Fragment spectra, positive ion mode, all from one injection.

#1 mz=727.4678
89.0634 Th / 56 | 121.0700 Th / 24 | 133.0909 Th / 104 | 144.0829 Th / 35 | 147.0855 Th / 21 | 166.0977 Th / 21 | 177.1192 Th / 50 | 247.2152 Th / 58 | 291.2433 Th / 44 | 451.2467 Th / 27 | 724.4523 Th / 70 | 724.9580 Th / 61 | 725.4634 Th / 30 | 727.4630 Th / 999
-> Ion formula probably C37H68NaO12+. Another ion of the same compound would help confirm this. tR 7.0 min.

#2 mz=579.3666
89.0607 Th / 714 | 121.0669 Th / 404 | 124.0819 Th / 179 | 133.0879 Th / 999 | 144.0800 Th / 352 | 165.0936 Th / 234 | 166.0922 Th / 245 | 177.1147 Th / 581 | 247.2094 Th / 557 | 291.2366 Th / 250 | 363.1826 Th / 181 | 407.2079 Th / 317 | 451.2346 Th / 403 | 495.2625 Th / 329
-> Fragments with one fitting formula: 89.0607 C4H9O2+. tR 6.9 min.

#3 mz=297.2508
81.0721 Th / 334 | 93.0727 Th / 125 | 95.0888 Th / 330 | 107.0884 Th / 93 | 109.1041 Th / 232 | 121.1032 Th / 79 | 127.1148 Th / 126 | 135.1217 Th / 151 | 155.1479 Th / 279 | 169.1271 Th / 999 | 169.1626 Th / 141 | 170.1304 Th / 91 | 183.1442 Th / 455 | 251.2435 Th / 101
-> Losses from the precursor: CH2O2 to 251.2435. tR 7.0 min.

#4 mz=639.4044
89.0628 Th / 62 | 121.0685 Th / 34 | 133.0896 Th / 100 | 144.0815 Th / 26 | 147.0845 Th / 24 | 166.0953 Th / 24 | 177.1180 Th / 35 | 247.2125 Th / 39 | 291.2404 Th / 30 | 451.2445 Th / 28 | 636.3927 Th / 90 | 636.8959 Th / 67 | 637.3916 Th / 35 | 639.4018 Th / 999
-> Ion formula probably C33H60NaO10+. A better scan would help confirm this. tR 7.0 min.

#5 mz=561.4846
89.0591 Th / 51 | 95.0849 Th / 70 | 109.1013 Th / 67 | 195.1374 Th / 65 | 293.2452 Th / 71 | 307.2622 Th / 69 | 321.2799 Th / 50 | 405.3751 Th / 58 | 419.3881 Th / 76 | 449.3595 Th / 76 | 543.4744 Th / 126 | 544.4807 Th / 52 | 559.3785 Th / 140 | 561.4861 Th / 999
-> Ion formula C36H65O4+; adduct and structure open. Likely class: Fatty Acyls. tR 6.8 min.
Assigned peaks: 95.0849 C7H11+ | 109.1013 C8H13+ | 195.1374 C12H19O2+ | 293.2452 C19H33O2+ | 307.2622 C20H35O2+ | 321.2799 C21H37O2+ | 405.3751 C27H49O2+ | 419.3881 C28H51O2+ | 449.3595 C28H49O4+ | 543.4744 C36H63O3+ (H2O lost) | 561.4861 C36H65O4+ (precursor)

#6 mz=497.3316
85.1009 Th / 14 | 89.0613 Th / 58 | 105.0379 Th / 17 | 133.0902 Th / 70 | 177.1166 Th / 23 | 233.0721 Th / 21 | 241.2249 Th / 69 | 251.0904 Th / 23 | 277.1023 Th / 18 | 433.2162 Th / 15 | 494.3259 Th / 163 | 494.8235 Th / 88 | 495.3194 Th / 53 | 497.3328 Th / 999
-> Fragments with one fitting formula: 89.0613 C4H9O2+, 85.1009 C6H13+. tR 7.1 min.

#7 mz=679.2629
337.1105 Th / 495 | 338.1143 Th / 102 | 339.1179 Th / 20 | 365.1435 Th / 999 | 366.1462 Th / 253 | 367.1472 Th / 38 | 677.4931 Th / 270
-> Formula candidates: C33H43O15+ 0.20. tR 8.0 min.

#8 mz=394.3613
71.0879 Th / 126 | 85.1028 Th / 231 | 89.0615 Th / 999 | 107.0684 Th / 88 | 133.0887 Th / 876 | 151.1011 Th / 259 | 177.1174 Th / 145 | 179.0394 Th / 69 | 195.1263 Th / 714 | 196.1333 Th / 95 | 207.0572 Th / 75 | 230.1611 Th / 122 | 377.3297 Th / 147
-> Fragments with one fitting formula: 89.0615 C4H9O2+, 85.1028 C6H13+. tR 7.6 min.

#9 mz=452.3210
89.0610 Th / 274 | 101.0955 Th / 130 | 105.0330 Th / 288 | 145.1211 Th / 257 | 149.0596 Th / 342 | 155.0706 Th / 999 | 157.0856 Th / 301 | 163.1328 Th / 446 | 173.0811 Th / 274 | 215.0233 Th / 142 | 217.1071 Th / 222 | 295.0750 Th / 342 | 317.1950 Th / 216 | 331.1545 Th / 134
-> Tentatively Bis[2-(2-butoxyethoxy)ethyl] hexandioate, CCCCOCCOCCOC(=O)CCCCC(=O)OCCOCCOCCCC (C22H42O8, [M+NH4]+). tR 6.7 min.
Assigned peaks: 89.0610 C4H9O2+ | 101.0955 C6H13O+ | 105.0330 C7H5O+ | 145.1211 C8H17O2+ | 149.0596 C9H9O2+ | 155.0706 C8H11O3+ | 157.0856 C8H13O3+ | 163.1328 C8H19O3+ | 173.0811 C8H13O4+ | 217.1071 C10H17O5+
Candidates for C22H42O8 [M+NH4]+, with the chance of each: Bis[2-(2-butoxyethoxy)ethyl] hexandioate, CCCCOCCOCCOC(=O)CCCCC(=O)OCCOCCOCCCC: 65% | bis[2-[2-(2-methylpropoxy)ethoxy]ethyl] hexanedioate, CC(C)COCCOCCOC(=O)CCCCC(=O)OCCOCCOCC(C)C: 5% | none of these: 30%

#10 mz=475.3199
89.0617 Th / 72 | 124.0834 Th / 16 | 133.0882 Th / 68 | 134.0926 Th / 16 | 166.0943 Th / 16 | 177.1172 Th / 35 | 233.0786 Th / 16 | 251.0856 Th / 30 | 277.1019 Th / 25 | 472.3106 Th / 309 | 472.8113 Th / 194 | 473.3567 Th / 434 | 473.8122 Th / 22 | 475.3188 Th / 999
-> Ion formula probably C27H43N2O5+. This spectrum alone may not be enough to confirm it. tR 7.2 min.

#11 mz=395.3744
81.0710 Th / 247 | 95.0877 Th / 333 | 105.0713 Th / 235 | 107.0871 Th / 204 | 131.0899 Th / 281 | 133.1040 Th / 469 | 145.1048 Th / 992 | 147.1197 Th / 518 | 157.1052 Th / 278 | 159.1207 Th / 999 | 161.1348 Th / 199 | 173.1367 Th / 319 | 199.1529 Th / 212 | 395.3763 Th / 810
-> Fragments with one fitting formula: 107.0871 C8H11+, 81.0710 C6H9+. tR 7.8 min.

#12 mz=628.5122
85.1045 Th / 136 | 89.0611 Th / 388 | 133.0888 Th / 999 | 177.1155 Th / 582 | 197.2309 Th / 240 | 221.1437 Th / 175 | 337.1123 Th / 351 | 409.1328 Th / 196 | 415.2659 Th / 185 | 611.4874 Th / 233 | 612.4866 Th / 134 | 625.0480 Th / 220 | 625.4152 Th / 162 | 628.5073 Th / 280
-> Losses from the precursor: NH3 to 611.4874. Fragments with one fitting formula: 89.0611 C4H9O2+. tR 7.8 min.

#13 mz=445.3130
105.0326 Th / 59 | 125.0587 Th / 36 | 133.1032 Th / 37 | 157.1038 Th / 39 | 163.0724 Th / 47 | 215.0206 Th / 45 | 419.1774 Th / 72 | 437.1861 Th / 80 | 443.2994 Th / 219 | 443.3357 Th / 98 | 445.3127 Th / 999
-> Ion formula probably C22H46NaO7+. Another ion of the same compound would help confirm this. tR 6.6 min.

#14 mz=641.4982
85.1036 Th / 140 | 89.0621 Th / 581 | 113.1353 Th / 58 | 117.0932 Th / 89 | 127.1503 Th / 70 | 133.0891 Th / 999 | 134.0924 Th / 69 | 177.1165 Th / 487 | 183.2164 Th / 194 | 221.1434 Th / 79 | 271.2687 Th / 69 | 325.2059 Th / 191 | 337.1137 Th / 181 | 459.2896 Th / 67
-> Fragments with one fitting formula: 127.1503 C9H19+. tR 7.6 min.

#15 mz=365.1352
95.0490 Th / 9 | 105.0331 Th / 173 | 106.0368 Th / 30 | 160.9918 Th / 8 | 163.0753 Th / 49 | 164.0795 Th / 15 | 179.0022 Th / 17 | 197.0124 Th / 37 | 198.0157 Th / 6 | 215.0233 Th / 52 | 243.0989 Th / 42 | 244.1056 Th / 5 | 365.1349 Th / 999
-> Tentatively Di(propylene glycol) dibenzoate, CC(COCC(C)OC(=O)c1ccccc1)OC(=O)c1ccccc1 (C20H22O5, [M+Na]+). Likely class: Benzene and substituted derivatives. tR 6.7 min.
Assigned peaks: 95.0490 C6H7O+ | 163.0753 C10H11O2+ | 243.0989 C13H16NaO3+ | 365.1349 C20H22NaO5+ (precursor)
Candidates for C20H22O5 [M+Na]+, with the chance of each: Di(propylene glycol) dibenzoate, CC(COCC(C)OC(=O)c1ccccc1)OC(=O)c1ccccc1: 55% | 2-(2-benzoyloxypropoxy)propyl benzoate, CC(COC(=O)c1ccccc1)OCC(C)OC(=O)c1ccccc1: 16% | 2-(1-benzoyloxypropan-2-yloxy)propyl benzoate, CC(COC(=O)c1ccccc1)OC(C)COC(=O)c1ccccc1: 7% | none of these: 22%

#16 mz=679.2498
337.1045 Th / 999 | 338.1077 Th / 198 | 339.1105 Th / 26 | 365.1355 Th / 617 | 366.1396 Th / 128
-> Ion C38H40NaO10+, likely [2M+Na]+ of C19H20O5; structure open. Another ion of the same compound would help confirm this. tR 6.6 min.

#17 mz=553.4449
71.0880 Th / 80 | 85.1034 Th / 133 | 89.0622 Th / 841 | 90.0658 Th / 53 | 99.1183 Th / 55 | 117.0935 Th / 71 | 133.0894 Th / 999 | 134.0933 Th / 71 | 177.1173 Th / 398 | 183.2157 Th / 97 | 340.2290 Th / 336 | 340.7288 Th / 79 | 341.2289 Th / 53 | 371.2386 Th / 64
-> Ion formula probably C28H61N2O8+. Another ion of the same compound would help confirm this. Much of the strong signal is not assigned to this ion. tR 7.5 min.

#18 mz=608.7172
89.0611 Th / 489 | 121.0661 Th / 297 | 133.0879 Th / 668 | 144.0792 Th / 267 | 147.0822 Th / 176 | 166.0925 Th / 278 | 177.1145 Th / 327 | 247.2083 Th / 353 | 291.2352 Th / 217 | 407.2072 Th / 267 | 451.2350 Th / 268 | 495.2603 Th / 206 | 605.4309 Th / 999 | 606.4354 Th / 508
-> Fragments with one fitting formula: 89.0611 C4H9O2+. tR 6.9 min.

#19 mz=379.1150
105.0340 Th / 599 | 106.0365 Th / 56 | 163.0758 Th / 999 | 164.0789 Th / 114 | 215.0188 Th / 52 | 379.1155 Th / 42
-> Ion C20H20NaO6+, likely [M+Na]+ of C20H20O6; structure open. tR 6.6 min.
Assigned peaks: 105.0340 C7H5O+ | 163.0758 C10H11O2+ | 379.1155 C20H20NaO6+ (precursor)
Candidates for C20H20O6 [M+Na]+, with the chance of each: CC(COC(=O)C(C)OC(=O)c1ccccc1)OC(=O)c1ccccc1 (in silico): 6% | CC(COC(=O)c1ccccc1)OC(=O)C(C)OC(=O)c1ccccc1 (in silico): 4% | none of these: 90%

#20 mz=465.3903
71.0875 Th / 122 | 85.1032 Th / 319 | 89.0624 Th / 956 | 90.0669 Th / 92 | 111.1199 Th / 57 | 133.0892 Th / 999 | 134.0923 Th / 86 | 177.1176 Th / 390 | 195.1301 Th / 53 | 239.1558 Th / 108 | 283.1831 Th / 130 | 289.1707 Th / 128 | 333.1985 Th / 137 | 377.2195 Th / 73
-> Fragments with one fitting formula: 85.1032 C6H13+, 71.0875 C5H11+. tR 7.3 min.

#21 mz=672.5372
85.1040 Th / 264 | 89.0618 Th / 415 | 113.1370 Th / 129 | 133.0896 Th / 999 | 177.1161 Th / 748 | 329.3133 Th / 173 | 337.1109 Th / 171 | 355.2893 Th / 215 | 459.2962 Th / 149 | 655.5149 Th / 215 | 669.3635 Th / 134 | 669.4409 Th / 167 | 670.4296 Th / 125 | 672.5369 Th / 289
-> Losses from the precursor: NH3 to 655.5149. tR 7.8 min.

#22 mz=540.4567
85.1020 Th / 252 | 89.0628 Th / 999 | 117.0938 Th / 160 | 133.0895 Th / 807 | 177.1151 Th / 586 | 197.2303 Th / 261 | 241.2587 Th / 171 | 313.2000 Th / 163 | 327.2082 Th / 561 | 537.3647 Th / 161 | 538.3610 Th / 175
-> Ion formula probably C32H62NO5+. A better scan would help confirm this. Much of the strong signal is not assigned to this ion. tR 7.9 min.

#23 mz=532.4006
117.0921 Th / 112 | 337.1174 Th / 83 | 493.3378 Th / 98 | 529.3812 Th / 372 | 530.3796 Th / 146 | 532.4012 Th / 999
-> Formula candidates: C32H54NO5+ 0.19. tR 7.9 min.

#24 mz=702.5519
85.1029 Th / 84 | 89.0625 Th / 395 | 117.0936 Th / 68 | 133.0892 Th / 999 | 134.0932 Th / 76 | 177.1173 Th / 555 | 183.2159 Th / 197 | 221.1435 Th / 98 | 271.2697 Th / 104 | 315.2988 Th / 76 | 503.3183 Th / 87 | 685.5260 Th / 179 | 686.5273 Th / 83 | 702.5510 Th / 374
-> Losses from the precursor: NH3 to 685.5260. Fragments with one fitting formula: 85.1029 C6H13+. tR 7.6 min.

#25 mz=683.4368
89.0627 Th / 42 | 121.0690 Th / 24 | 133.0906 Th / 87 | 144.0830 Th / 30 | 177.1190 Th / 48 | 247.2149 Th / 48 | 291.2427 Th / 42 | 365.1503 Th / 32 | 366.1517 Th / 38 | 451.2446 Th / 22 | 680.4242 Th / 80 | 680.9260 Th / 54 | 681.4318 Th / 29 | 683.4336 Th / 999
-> Ion formula probably C35H64NaO11+. A better scan would help confirm this. tR 7.0 min.

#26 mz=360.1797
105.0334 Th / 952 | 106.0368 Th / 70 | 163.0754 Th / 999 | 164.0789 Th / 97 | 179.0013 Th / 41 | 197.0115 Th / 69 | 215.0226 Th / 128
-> Tentatively Di(propylene glycol) dibenzoate, CC(COCC(C)OC(=O)c1ccccc1)OC(=O)c1ccccc1 (C20H22O5, [M+NH4]+). Likely class: Benzene and substituted derivatives. tR 6.8 min.
Assigned peaks: 105.0334 C7H5O+ | 163.0754 C10H11O2+
Candidates for C20H22O5 [M+NH4]+, with the chance of each: Di(propylene glycol) dibenzoate, CC(COCC(C)OC(=O)c1ccccc1)OC(=O)c1ccccc1: 62% | 2-(2-benzoyloxypropoxy)propyl benzoate, CC(COC(=O)c1ccccc1)OCC(C)OC(=O)c1ccccc1: 14% | 2-(1-benzoyloxypropan-2-yloxy)propyl benzoate, CC(COC(=O)c1ccccc1)OC(C)COC(=O)c1ccccc1: 6% | 3-(3-benzoyloxypropoxy)propyl benzoate, O=C(OCCCOCCCOC(=O)c1ccccc1)c1ccccc1: 4% | none of these: 14%

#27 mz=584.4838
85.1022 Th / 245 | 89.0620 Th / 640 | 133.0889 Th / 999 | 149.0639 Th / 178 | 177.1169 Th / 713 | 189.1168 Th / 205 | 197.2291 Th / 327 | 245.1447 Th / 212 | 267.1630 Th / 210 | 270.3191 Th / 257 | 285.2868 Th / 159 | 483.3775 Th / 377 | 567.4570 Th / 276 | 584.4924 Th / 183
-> Losses from the precursor: NH3 to 567.4570. Fragments with one fitting formula: 85.1022 C6H13+. tR 7.8 min.

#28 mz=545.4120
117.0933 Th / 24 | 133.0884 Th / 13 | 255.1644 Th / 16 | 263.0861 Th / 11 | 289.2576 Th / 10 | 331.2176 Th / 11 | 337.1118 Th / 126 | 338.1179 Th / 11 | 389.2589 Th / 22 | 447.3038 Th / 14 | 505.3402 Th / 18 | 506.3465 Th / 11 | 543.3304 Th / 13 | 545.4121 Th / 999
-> Ion formula probably C32H58NaO5+. Another ion of the same compound would help confirm this. tR 7.9 min.

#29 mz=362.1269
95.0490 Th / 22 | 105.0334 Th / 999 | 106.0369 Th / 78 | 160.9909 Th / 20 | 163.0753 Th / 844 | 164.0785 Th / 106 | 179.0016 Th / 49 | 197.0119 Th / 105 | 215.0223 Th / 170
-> Formula candidates: C17H21N3O4P+ 0.13. tR 6.8 min.

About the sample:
Source: Homo sapiens
Instrument: maXis
Preparation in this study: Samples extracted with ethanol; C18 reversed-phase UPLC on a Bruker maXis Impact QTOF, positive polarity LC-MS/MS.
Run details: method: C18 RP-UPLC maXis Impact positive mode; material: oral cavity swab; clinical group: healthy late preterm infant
